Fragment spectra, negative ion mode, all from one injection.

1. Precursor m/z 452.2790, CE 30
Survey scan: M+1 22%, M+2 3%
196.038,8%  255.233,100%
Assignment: Likely the lipid LPE 16:0 (C21H44NO7P, [M-H]-). RT = 3.4 min.
Fragment ions: 196.038 C5H11NO5P-; 255.233 C16H31O2- (loss of C5H12NO5P)

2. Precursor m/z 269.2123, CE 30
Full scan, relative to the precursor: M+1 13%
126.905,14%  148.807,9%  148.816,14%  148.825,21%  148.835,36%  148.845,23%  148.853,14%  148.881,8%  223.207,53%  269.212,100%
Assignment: Ion formula C16H29O3-; adduct and structure open. RT = 3.6 min

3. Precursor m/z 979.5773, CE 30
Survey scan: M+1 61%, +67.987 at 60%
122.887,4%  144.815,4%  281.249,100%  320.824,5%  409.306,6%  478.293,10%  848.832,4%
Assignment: Best ion formula, uncertain: C46H90N2NaO14P2-. This ion alone may not settle the call. RT = 3.5 min.
Fragment ions: 281.249 C18H33O2-

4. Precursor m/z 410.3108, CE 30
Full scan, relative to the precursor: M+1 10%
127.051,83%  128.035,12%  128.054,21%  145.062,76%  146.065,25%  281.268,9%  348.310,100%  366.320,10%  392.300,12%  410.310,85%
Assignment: Ion formula C23H41N2O4-; adduct and structure open. Class: Carboxylic acids and derivatives. The selected precursor is its M+1 isotope peak. RT = 3.5 min

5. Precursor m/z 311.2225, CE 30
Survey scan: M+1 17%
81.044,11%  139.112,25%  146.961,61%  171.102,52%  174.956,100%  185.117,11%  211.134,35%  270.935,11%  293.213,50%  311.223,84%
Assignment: Best ion formula, uncertain: C18H31O4-. May be an in-source fragment. RT = 3.6 min

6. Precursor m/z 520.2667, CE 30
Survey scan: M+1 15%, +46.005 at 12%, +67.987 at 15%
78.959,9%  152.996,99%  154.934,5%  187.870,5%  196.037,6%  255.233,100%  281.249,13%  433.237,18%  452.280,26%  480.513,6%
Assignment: A weak lead: LPS 18:2, C24H44NO9P, [M-H]-. RT = 3.4 min.
Fragment ions: 78.959 O3P-; 152.996 C3H6O5P-; 196.037 C5H11NO5P-; 255.233 C16H31O2-; 281.249 C18H33O2-; 433.237 C21H38O7P- (loss of C3H5NO2)

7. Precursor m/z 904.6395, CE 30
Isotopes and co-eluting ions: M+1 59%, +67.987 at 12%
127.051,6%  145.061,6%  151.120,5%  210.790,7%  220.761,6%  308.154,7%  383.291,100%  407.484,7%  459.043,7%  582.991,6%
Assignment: Unassigned. RT = 3.4 min

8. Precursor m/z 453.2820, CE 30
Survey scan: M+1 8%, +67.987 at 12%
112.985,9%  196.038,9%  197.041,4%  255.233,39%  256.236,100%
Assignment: Ion formula C21H43NO7P-; adduct and structure open. The selected precursor is its M+1 isotope peak. RT = 3.5 min

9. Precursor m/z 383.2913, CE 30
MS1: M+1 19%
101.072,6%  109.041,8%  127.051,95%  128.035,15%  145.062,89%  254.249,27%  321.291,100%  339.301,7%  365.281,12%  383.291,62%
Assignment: [M-H]- of C21H40N2O4; probably Gln-C16:0, CCCCCCCCCCCCCCCC(=O)NC(CCC(N)=O)C(=O)O or a near isomer. Class: Carboxylic acids and derivatives. RT = 3.6 min.
Fragment ions: 101.072 C4H9N2O-; 109.041 C5H5N2O-; 127.051 C5H7N2O2-; 128.035 C5H6NO3-; 145.062 C5H9N2O3-; 254.249 C16H32NO- (loss of C5H7NO3); 321.291 C20H37N2O- (loss of CH2O3); 339.301 C20H39N2O2- (loss of CO2); 365.281 C21H37N2O3- (loss of H2O); 383.291 precursor
Structure candidates for C21H40N2O4 [M-H]-, most likely first: Gln-C16:0, CCCCCCCCCCCCCCCC(=O)NC(CCC(N)=O)C(=O)O: 86%; other: 14%

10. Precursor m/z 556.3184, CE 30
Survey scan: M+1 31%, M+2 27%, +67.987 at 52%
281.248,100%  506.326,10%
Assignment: A weak lead: LPC 18:1, C26H52NO7P, [M+Cl]-. RT = 3.5 min.
Fragment ions: 281.248 C18H33O2-

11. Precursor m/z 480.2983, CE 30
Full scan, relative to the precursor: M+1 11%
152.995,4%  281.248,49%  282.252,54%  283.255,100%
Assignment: A weak lead: LPE 18:1, C23H46NO7P, [M-H]-. The selected precursor is its M+2 isotope peak. RT = 3.6 min

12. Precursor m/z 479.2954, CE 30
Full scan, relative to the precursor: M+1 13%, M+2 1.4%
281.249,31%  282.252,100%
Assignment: Ion formula C23H45NO7P-; adduct and structure open. The selected precursor is its M+1 isotope peak. RT = 3.6 min

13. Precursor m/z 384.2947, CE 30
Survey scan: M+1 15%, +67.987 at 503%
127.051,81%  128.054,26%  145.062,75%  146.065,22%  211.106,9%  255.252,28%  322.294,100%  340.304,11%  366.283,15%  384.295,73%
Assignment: Ion formula C21H39N2O4-; adduct and structure open. The selected precursor is its M+1 isotope peak. RT = 3.6 min

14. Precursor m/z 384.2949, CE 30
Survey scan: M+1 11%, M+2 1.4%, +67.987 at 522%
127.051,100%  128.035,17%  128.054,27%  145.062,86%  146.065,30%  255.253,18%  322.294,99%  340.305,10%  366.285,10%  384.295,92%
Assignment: [M-H]- of C21H40N2O4; probably Gln-C16:0, CCCCCCCCCCCCCCCC(=O)NC(CCC(N)=O)C(=O)O or a near isomer. The selected precursor is its M+1 isotope peak. RT = 3.4 min

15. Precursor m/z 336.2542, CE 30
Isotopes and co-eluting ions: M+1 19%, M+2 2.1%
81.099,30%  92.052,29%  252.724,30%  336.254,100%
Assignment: Best ion formula, uncertain: C20H34NO3-. This scan alone may not settle the call. RT = 3.6 min

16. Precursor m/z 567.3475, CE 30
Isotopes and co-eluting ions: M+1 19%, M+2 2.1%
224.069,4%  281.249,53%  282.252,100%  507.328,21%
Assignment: Best ion formula, uncertain: C27H53NO9P-. The selected precursor is its M+1 isotope peak. RT = 3.6 min

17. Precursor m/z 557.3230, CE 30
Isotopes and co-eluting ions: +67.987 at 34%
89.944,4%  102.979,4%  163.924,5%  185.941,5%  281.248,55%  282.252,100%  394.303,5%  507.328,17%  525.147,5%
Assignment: Best ion formula, uncertain: C26H52ClNO7P-. The selected precursor is its M+1 isotope peak. RT = 3.4 min

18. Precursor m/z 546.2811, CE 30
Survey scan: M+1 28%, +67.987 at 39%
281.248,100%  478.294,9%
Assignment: A weak lead: LPE 18:1, C23H46NO7P, [M-H+HCOONa]-. This ion alone may not settle the call. RT = 3.6 min.
Fragment ions: 281.248 C18H33O2-

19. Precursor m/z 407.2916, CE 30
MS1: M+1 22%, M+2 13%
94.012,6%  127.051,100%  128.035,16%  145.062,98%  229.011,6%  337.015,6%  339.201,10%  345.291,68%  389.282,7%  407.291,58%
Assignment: C23H39N2O4-; most likely C23H40N2O4 as [M-H]-. No structure assigned. Class: Carboxylic acids and derivatives. RT = 3.5 min.
Fragment ions: 127.051 C5H7N2O2-; 128.035 C5H6NO3-; 145.062 C5H9N2O3-; 345.291 C22H37N2O- (loss of CH2O3); 389.282 C23H37N2O3- (loss of H2O); 407.291 precursor

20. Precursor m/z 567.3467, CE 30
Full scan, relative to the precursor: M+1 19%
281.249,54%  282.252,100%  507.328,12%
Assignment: Best ion formula, uncertain: C27H53NO9P-. The selected precursor is its M+1 isotope peak. RT = 3.5 min

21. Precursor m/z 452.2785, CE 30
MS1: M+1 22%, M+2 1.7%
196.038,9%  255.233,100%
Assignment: Likely the lipid LPE 16:0 (C21H44NO7P, [M-H]-). RT = 3.5 min.
Fragment ions: 196.038 C5H11NO5P-; 255.233 C16H31O2- (loss of C5H12NO5P)

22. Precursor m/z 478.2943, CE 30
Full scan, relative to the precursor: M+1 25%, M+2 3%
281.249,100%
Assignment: A weak lead: LPE 18:1, C23H46NO7P, [M-H]-. RT = 3.6 min.
Fragment ions: 281.249 C18H33O2- (loss of C5H12NO5P)

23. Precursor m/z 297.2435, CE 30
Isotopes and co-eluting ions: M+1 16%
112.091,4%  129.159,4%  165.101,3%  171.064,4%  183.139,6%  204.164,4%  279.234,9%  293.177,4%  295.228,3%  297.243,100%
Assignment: Ion formula C18H33O3-; adduct and structure open. RT = 3.5 min

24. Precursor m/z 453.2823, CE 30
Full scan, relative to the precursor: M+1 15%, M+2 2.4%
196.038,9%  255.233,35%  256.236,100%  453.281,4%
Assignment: Ion formula C21H43NO7P-; adduct and structure open. The selected precursor is its M+1 isotope peak. RT = 3.4 min

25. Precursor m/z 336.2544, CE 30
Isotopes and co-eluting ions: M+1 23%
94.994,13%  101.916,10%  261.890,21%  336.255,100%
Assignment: Best ion formula, uncertain: C20H34NO3-. This scan alone may not settle the call. RT = 3.5 min

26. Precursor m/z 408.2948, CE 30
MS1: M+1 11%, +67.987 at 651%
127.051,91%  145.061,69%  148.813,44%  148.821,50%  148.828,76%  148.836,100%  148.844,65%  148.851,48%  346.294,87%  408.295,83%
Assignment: Ion formula C23H39N2O4-; adduct and structure open. The selected precursor is its M+1 isotope peak. RT = 3.4 min

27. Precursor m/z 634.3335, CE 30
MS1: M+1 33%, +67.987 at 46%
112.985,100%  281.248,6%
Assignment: Best ion formula, uncertain: C28H54NNaO11P-. This ion alone may not settle the call. RT = 3.5 min.
Fragment ions: 112.985 C2H2NaO4-; 281.248 C18H33O2-

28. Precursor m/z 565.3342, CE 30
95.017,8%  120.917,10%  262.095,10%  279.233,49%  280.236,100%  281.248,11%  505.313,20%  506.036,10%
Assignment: Ion formula C27H51NO9P-; adduct and structure open. The selected precursor is its M+1 isotope peak. RT = 3.6 min

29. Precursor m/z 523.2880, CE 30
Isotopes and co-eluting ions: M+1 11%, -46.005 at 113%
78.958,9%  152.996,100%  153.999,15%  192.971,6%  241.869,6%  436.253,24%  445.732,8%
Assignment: Ion formula C24H45NO9P-; adduct and structure open. The selected precursor is its M+1 isotope peak. RT = 3.4 min

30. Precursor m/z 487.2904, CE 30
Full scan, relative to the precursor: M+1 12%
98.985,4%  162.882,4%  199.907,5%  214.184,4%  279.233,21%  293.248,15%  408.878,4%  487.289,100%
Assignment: Best ion formula, uncertain: C25H43O9-. RT = 3.6 min.
Fragment ions: 279.233 C18H31O2-; 293.248 C19H33O2- (loss of C6H10O7); 487.289 precursor

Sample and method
Organism: Helicoverpa armigera
MS platform: Thermo Fusion Tribrid Orbitrap
Sample metadata: time: early response (0.5-6 h); treatment: artificial diet with rCanPI-7 protease inhibitor; method: negative mode; medium: artificial diet; material: whole larvae; sample source: Early
Data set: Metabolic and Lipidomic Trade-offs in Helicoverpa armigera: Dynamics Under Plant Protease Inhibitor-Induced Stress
